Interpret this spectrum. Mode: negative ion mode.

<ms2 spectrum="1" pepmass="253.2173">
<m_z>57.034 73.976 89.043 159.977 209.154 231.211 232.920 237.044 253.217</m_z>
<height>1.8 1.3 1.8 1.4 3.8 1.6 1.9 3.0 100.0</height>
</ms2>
Ion formula C16H29O2-; adduct and structure open. May be an in-source fragment. Eluted at 96 s. Collision energy 40.

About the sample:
Acquired on: Thermo Q Exactive HF-X Orbitrap
This injection: run type: pooled QC; method: data-dependent MS/MS, negative mode; chromatography: HILIC; SeQuant ZIC- pHILIC (150 x 2.1mm,5um); material: Brain
Title: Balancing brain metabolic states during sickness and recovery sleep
